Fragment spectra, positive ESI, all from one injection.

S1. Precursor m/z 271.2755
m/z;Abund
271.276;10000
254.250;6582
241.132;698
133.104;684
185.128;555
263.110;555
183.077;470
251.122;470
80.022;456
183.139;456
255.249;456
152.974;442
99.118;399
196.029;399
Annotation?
[M+H]+ of C16H34N2O; a weak lead is putrescine-C12:0, CCCCCCCCCCCC(=O)NCCCCN or something close to it. It comes off at 270 s.
Structure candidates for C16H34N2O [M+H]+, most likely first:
  putrescine-C12:0, CCCCCCCCCCCC(=O)NCCCCN 0.06
  N-(2-aminoethyl)tetradecanamide, CCCCCCCCCCCCCC(=O)NCCN 0.05
  none of these 0.89
Peak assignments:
  99.118 = C7H15+
  254.250 = C16H32NO+
  271.276 = C16H35N2O+ (precursor)

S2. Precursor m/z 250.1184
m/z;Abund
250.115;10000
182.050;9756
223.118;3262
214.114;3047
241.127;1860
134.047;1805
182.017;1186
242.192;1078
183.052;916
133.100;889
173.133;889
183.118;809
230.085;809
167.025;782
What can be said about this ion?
Low-mass fragments fit 173.133 C13H17+. It comes off at 232 s.

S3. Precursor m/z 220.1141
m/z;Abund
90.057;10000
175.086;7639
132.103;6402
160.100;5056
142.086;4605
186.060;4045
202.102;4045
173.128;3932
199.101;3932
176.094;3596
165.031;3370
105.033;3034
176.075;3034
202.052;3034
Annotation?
Precursor loses H2O to 202.102. Low-mass fragments fit 132.103 C6H14NO2+. It comes off at 36 s.

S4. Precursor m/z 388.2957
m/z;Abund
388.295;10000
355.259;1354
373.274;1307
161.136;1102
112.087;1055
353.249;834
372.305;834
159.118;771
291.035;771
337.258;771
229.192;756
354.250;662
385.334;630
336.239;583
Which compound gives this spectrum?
The ion is C21H39N3NaO2+. Another ion of the same compound would help confirm this. It comes off at 266 s.

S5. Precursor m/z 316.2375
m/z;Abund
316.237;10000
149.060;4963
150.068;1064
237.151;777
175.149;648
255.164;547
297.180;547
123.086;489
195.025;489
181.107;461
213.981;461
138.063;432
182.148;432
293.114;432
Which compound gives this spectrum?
The ion is C17H31N3NaO+. Another ion of the same compound would help confirm this. It comes off at 276 s.

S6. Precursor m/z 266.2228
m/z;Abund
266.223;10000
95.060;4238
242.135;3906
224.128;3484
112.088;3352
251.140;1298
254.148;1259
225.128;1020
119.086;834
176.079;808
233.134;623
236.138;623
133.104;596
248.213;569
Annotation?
Ion formula probably C15H28N3O+. It comes off at 238 s.

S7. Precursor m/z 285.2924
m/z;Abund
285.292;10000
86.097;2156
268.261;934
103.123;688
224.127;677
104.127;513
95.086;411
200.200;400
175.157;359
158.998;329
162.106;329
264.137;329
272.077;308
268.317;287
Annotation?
Ion formula probably C17H37N2O+. It comes off at 278 s.

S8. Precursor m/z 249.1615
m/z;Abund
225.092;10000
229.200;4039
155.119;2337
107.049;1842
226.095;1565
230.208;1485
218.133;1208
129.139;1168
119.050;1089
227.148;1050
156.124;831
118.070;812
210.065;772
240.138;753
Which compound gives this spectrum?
Low-mass fragments fit 155.119 C8H15N2O+, 129.139 C7H17N2+. It comes off at 143 s.

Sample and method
Sample origin: Homo sapiens
Mass spectrometer: impact
Preparation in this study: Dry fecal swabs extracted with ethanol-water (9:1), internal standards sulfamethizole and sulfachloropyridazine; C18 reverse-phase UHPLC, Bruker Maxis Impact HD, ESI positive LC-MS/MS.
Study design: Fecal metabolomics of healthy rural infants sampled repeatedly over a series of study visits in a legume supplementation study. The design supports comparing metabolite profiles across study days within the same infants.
Extract: ethanol-water (9:1)
Material: feces
Time: day 2
Clinical group: healthy
Method: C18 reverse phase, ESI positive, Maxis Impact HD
Dataset: Malawi Legume Study
Keywords: Stool, metabolomics
